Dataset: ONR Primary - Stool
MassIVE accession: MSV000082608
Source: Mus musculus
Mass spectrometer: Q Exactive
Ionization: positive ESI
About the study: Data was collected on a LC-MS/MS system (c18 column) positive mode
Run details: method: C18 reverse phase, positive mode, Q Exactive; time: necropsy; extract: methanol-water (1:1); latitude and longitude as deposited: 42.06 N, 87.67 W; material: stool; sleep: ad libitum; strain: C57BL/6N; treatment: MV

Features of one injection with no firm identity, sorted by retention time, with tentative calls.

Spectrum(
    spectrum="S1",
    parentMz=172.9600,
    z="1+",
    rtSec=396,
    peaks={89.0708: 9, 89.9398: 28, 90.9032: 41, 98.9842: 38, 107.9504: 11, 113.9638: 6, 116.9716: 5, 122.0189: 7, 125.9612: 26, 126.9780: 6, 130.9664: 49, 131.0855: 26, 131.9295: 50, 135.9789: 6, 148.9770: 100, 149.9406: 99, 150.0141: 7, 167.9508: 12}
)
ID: Reads as inorganic or metal-containing ion.

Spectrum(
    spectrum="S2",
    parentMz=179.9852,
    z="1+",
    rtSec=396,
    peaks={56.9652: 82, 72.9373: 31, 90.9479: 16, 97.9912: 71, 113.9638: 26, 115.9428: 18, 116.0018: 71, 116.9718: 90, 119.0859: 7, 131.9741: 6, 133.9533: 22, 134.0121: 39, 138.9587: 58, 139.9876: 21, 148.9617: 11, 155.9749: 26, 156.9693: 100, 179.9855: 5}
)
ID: Reads as inorganic or metal-containing ion.

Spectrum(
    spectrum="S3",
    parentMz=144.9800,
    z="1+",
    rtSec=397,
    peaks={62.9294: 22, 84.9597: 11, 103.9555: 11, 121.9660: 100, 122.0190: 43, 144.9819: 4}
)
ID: Reads as inorganic or metal-containing ion.

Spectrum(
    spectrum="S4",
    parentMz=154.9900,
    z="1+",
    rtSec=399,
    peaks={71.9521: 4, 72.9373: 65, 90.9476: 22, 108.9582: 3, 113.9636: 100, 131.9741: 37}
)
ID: Reads as inorganic or metal-containing ion.

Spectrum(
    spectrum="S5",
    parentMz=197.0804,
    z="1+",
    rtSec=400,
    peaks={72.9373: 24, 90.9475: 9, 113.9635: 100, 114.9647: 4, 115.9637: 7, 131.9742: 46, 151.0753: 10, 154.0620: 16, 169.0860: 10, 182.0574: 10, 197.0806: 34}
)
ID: C10H13O4+; most likely C10H12O4 as [M+H]+. No structure assigned. Some main peaks are unassigned, so the spectrum may be mixed.

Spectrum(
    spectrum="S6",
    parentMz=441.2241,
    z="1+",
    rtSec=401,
    peaks={72.0822: 3, 109.1012: (4, "C8H13+"), 115.0364: (31, "C3H8NaO3+"), 165.8251: 3, 219.1730: (3, "C15H23O+"), 441.2257: (100, "C24H34NaO6+ precursor")}
)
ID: Tentatively COCC(Cc1ccc(OC)c(OC)c1)C(COC)Cc1ccc(OC)c(OC)c1 (C24H34O6, [M+Na]+). This scan alone may not settle the call.
Ranked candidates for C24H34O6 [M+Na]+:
  COCC(Cc1ccc(OC)c(OC)c1)C(COC)Cc1ccc(OC)c(OC)c1: 0.59
  other: 0.41

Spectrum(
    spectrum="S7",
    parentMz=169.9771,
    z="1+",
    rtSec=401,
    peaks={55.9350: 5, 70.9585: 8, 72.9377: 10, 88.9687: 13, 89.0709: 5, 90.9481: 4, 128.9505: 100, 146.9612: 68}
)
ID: Reads as inorganic or metal-containing ion.

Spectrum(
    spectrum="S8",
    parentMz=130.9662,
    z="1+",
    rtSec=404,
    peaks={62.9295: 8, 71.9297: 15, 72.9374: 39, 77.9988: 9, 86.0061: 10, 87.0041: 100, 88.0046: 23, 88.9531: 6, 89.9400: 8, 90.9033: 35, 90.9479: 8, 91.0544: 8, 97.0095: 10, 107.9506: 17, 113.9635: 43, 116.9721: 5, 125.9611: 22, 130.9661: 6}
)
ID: Reads as inorganic or metal-containing ion.

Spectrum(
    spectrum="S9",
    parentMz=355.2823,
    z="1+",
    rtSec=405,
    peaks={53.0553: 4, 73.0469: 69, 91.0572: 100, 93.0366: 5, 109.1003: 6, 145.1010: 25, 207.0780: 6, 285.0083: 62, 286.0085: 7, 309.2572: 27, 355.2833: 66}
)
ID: Reads as siloxane background ion.

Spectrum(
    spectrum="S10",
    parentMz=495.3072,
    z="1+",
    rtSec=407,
    peaks={55.0547: 4, 57.0338: (4, "C3H5O+"), 67.0548: (4, "C5H7+"), 69.0705: (4, "C5H9+"), 81.0698: (14, "C6H9+"), 89.9784: 3, 95.0855: (6, "C7H11+"), 98.9839: (68, "H4O4P+"), 109.1015: (6, "C8H13+"), 155.0102: (100, "C3H8O5P+"), 173.0211: (18, "C3H10O6P+"), 229.0465: (15, "C6H14O7P+"), 298.6936: 4}
)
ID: C24H48O8P+; most likely C24H47O8P as [M+H]+. No structure assigned. Class: Glycerophospholipids.

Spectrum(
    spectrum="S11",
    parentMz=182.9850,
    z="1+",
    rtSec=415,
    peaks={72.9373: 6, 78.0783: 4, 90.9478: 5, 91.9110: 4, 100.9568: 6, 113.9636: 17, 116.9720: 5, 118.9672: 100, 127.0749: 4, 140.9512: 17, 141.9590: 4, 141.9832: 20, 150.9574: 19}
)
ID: Reads as inorganic or metal-containing ion.

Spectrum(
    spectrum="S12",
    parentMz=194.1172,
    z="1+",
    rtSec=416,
    peaks={58.0656: (22, "C3H8N+"), 70.9422: 2, 71.9521: 15, 111.9683: 13, 112.9784: 3, 129.9786: 3, 130.9661: 7, 130.9886: 2, 135.0438: (69, "C8H7O2+"), 148.9769: 12, 194.1173: (100, "C11H16NO2+ precursor")}
)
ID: Tentatively (4-carboxyphenyl)methyl-trimethylazanium, C[N+](C)(C)Cc1ccc(C(=O)O)cc1 (C11H16NO2, [M]+).
Ranked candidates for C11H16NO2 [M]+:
  (4-carboxyphenyl)methyl-trimethylazanium, C[N+](C)(C)Cc1ccc(C(=O)O)cc1: 0.53
  other: 0.47

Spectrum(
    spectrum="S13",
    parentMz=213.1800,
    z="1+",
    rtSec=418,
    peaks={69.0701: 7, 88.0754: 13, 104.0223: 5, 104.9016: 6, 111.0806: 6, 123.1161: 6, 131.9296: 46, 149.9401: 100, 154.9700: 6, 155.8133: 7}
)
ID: No confident match or formula.

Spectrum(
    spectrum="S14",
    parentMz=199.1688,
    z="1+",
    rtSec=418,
    peaks={55.0546: (30, "C4H7+"), 57.0703: (12, "C4H9+"), 69.0701: (43, "C5H9+"), 74.0966: 100, 81.0697: (6, "C6H9+"), 83.0855: (41, "C6H11+"), 91.0543: (15, "C7H7+"), 93.0697: (6, "C7H9+"), 97.1011: (25, "C7H13+"), 100.0755: 39, 107.0855: (9, "C8H11+"), 121.0291: 6, 121.1012: (7, "C9H13+"), 125.0960: (7, "C8H13O+"), 163.1476: (12, "C12H19+")}
)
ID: C12H23O2+; most likely C12H22O2 as [M+H]+. No structure assigned.

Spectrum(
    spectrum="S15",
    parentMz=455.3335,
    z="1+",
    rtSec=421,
    peaks={115.0364: (34, "C3H8NaO3+"), 363.2865: (3, "C21H40NaO3+"), 455.3336: (100, "C24H48NaO6+ precursor")}
)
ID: C24H48NaO6+; most likely C24H48O6 as [M+Na]+. No structure assigned.
